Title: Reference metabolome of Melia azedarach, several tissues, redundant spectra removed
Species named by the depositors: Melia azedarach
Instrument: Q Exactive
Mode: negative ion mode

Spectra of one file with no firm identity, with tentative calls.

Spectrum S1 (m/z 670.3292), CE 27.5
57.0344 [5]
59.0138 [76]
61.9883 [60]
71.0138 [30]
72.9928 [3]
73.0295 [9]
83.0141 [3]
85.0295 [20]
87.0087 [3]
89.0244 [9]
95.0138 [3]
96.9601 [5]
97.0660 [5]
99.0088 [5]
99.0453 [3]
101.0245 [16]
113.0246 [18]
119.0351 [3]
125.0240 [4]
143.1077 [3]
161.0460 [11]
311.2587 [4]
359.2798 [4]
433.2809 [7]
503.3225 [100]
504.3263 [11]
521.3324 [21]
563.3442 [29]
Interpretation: Ion formula probably C29H52NO16-. Confidence 0.75.
Assigned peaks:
  57.0344 C3H5O-
  59.0138 C2H3O2-
  71.0138 C3H3O2-
  73.0295 C3H5O2-
  85.0295 C4H5O2-
  89.0244 C3H5O3-
  97.0660 C6H9O-
  99.0088 C4H3O3-
  101.0245 C4H5O3-
  113.0246 C5H5O3-
  161.0460 C6H9O5-
  433.2809 C22H41O8-
  503.3225 C26H47O9- (loss of C3H5NO7)
  563.3442 C28H51O11- (loss of CHNO5)

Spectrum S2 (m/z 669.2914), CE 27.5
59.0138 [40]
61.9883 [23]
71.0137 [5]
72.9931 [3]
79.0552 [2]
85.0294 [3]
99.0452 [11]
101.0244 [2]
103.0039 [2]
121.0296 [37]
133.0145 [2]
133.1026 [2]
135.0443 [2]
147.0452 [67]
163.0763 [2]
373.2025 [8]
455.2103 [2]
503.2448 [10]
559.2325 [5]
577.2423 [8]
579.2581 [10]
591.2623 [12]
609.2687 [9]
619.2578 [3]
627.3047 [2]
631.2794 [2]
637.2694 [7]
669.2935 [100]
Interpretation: Ion formula probably C36H45O12-. Confidence 0.84.
Assigned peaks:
  59.0138 C2H3O2-
  71.0137 C3H3O2-
  72.9931 C2HO3-
  85.0294 C4H5O2-
  99.0452 C5H7O2-
  121.0296 C7H5O2-
  147.0452 C9H7O2-
  373.2025 C22H29O5-
  503.2448 C31H35O6- (loss of C5H10O6)
  591.2623 C34H39O9- (loss of C2H6O3)
  619.2578 C35H39O10- (loss of CH6O2)
  637.2694 C35H41O11- (loss of CH4O)
  669.2935 C36H45O12- (precursor)

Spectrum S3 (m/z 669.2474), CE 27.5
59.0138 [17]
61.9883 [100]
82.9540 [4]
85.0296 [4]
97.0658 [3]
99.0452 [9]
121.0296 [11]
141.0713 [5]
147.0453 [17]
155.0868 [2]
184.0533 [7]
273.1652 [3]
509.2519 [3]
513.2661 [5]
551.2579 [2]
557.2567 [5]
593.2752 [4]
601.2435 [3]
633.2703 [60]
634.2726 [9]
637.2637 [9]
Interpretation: By mass alone: 141.0713 C11H9-, 99.0452 C5H7O2-, 59.0138 C2H3O2-.

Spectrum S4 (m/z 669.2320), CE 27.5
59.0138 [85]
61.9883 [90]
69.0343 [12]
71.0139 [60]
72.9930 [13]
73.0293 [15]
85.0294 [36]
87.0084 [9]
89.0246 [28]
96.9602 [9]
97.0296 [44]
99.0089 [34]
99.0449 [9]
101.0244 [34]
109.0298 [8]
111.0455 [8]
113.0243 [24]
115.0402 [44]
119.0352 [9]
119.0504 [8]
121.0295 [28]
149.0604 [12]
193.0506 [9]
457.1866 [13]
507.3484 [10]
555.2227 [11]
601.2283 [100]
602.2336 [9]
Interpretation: By mass alone: 119.0352 C4H7O4-, 115.0402 C5H7O3-, 113.0243 C5H5O3-, 111.0455 C6H7O2-, 109.0298 C6H5O2-, 101.0244 C4H5O3-, 99.0089 C4H3O3-, 97.0296 C5H5O2-, 89.0246 C3H5O3-, 85.0294 C4H5O2-, 73.0293 C3H5O2-, 72.9930 C2HO3-, 71.0139 C3H3O2-, 69.0343 C4H5O-, 59.0138 C2H3O2-. Commonly read as 113.0243 (hexuronic acid or hexose fragment), 89.0246 (lactate), though other structures fit.

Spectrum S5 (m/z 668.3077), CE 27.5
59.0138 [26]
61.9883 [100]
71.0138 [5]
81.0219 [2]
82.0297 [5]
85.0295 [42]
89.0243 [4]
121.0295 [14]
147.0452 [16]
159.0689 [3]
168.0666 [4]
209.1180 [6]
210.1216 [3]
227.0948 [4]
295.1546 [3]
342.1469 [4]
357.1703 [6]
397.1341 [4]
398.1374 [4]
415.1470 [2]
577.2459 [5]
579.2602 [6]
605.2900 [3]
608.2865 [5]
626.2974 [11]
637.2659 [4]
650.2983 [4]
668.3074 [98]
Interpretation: Precursor loses C2H2O to 626.2974. By mass alone: 85.0295 C4H5O2-, 71.0138 C3H3O2-, 59.0138 C2H3O2-.

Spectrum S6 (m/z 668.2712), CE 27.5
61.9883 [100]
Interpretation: Ion formula probably C35H42NO12-. Confidence 0.71.

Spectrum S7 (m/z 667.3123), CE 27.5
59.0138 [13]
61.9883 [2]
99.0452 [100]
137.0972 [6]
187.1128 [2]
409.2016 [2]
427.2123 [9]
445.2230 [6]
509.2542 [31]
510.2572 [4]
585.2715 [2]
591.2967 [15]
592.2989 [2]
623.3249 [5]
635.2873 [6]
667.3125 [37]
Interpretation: Ion formula probably C37H47O11-. Confidence 0.51.
Assigned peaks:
  59.0138 C2H3O2-
  99.0452 C5H7O2-
  137.0972 C9H13O-
  445.2230 C25H33O7-
  509.2542 C30H37O7- (loss of C7H10O4)
  591.2967 C35H43O8- (loss of C2H4O3)
  623.3249 C36H47O9- (loss of CO2)
  635.2873 C36H43O10- (loss of CH4O)
  667.3125 C37H47O11- (precursor)

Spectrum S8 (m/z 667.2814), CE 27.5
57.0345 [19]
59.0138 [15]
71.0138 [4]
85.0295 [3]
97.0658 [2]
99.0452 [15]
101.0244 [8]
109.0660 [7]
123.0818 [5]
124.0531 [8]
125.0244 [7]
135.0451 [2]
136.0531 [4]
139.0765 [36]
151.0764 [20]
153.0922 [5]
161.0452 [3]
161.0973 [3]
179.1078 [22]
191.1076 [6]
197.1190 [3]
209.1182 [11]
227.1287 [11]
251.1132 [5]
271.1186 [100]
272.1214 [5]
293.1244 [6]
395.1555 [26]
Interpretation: By mass alone: 125.0244 C6H5O3-, 109.0660 C7H9O-, 101.0244 C4H5O3-, 99.0452 C5H7O2-, 59.0138 C2H3O2-, 57.0345 C3H5O-.

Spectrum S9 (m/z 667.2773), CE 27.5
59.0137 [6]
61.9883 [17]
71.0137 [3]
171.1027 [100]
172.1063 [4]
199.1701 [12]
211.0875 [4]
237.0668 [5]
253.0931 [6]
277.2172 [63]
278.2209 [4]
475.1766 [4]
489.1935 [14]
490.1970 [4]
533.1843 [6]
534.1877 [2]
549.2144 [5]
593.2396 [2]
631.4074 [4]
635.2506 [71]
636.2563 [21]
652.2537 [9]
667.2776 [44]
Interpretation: Ion formula probably C37H39N4O8-. Confidence 0.51.
Assigned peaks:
  59.0137 C2H3O2-
  171.1027 C9H15O3-
  199.1701 C12H23O2-
  237.0668 C14H9N2O2-
  253.0931 C9H17O8-
  277.2172 C18H29O2-
  533.1843 C31H25N4O5- (loss of C6H14O3)
  549.2144 C32H29N4O5- (loss of C5H10O3)
  667.2776 C37H39N4O8- (precursor)

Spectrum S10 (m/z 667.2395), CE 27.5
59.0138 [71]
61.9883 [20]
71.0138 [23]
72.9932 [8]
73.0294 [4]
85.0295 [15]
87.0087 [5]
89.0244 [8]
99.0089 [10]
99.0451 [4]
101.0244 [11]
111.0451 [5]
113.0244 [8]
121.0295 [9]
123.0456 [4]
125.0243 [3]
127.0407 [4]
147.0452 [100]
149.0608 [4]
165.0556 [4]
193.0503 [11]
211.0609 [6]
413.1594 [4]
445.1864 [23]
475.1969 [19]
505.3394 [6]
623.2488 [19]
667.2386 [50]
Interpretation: Ion formula probably C35H39O13-. Confidence 0.86.
Assigned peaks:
  59.0138 C2H3O2-
  71.0138 C3H3O2-
  72.9932 C2HO3-
  73.0294 C3H5O2-
  85.0295 C4H5O2-
  87.0087 C3H3O3-
  89.0244 C3H5O3-
  99.0089 C4H3O3-
  101.0244 C4H5O3-
  111.0451 C6H7O2-
  113.0244 C5H5O3-
  121.0295 C7H5O2-
  123.0456 C7H7O2-
  127.0407 C6H7O3-
  147.0452 C9H7O2-
  149.0608 C9H9O2-
  193.0503 C10H9O4-
  211.0609 C10H11O5-
  667.2386 C35H39O13- (precursor)

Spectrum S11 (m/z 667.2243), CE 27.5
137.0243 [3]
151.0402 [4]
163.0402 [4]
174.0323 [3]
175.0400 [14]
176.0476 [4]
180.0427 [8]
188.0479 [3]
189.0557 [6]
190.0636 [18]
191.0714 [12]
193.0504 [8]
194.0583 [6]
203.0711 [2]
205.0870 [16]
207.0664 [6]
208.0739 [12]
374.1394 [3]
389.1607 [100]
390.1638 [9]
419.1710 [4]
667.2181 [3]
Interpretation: Likely formula C31H40O16 ([M-H]-, ion C31H39O16-). Confidence 0.88.
Assigned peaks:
  175.0400 C10H7O3-
  189.0557 C11H9O3-
  190.0636 C11H10O3-•
  191.0714 C11H11O3-
  193.0504 C10H9O4-
  205.0870 C12H13O3-
  207.0664 C11H11O4-
  208.0739 C11H12O4-•
  389.1607 C21H25O7-
  419.1710 C22H27O8-

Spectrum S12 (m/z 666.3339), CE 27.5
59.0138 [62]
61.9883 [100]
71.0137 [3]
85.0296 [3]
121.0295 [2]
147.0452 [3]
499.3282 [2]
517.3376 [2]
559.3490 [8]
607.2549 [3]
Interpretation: Tentative formulas, best first: C30H52NO15- (score 0.90, explains 87%). Under C30H52NO15-: assigned ions: 559.3490 C29H51O10-, 59.0138 C2H3O2-.

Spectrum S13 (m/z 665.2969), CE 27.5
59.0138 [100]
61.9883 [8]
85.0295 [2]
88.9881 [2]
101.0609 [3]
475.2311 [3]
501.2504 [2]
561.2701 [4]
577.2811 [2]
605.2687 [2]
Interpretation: Likely formula C37H46O11 ([M-H]-, ion C37H45O11-). Confidence 0.71.
Assigned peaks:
  59.0138 C2H3O2-

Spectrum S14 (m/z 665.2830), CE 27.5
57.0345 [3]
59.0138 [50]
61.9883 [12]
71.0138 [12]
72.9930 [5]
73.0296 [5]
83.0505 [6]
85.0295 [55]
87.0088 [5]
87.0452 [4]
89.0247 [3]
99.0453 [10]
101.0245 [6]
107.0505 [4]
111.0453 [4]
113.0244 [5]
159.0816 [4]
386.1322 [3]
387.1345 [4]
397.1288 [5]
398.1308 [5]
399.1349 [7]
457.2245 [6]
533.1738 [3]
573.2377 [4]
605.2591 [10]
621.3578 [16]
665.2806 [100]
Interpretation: Ion formula probably C33H45O14-. Confidence 0.58.
Assigned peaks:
  57.0345 C3H5O-
  59.0138 C2H3O2-
  71.0138 C3H3O2-
  72.9930 C2HO3-
  73.0296 C3H5O2-
  83.0505 C5H7O-
  85.0295 C4H5O2-
  87.0088 C3H3O3-
  87.0452 C4H7O2-
  89.0247 C3H5O3-
  99.0453 C5H7O2-
  101.0245 C4H5O3-
  107.0505 C7H7O-
  111.0453 C6H7O2-
  113.0244 C5H5O3-
  159.0816 C11H11O-
  457.2245 C26H33O7-
  573.2377 C30H37O11- (loss of C3H8O3)
  665.2806 C33H45O14- (precursor)

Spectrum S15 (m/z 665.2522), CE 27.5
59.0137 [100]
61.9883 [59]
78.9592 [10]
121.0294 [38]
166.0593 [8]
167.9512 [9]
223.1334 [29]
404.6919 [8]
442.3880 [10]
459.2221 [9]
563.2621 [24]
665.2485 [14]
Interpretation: By mass alone: 121.0294 C7H5O2-, 59.0137 C2H3O2-.

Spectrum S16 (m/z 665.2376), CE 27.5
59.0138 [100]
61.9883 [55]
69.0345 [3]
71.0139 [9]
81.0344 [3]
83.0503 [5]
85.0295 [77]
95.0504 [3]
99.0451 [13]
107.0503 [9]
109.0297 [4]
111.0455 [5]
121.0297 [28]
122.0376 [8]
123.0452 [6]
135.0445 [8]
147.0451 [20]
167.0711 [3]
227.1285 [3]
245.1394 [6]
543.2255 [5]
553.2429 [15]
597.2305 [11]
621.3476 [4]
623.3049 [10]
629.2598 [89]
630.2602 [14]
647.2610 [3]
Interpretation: Ion formula probably C33H42ClO12-. Confidence 0.69.
Assigned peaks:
  59.0138 C2H3O2-
  71.0139 C3H3O2-
  83.0503 C5H7O-
  85.0295 C4H5O2-
  99.0451 C5H7O2-
  107.0503 C7H7O-
  111.0455 C6H7O2-
  121.0297 C7H5O2-
  123.0452 C7H7O2-
  135.0445 C8H7O2-
  147.0451 C9H7O2-
  245.1394 C12H21O5-
  543.2255 C29H35O10- (loss of C4H7ClO2)

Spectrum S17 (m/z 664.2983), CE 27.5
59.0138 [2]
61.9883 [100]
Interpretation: Ion formula probably C33H46NO13-. Confidence 0.83.

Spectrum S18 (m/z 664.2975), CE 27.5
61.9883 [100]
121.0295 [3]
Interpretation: Ion formula probably C33H46NO13-. Confidence 0.83.

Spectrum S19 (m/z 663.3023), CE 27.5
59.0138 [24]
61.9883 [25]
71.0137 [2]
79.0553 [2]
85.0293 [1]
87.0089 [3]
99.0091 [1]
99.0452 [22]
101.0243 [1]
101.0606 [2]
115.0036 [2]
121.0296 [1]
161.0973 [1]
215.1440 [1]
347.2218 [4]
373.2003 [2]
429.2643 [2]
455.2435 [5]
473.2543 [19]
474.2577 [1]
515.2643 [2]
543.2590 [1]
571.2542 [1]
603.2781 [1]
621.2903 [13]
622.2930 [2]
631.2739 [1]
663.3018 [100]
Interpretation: Composition C34H47O13-; not identified further. Confidence 0.93.
Assigned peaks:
  59.0138 C2H3O2-
  71.0137 C3H3O2-
  79.0553 C6H7-
  85.0293 C4H5O2-
  87.0089 C3H3O3-
  99.0091 C4H3O3-
  99.0452 C5H7O2-
  101.0243 C4H5O3-
  101.0606 C5H9O2-
  115.0036 C4H3O4-
  121.0296 C7H5O2-
  161.0973 C11H13O-
  215.1440 C15H19O-
  473.2543 C27H37O7- (loss of C7H10O6)
  663.3018 C34H47O13- (precursor)
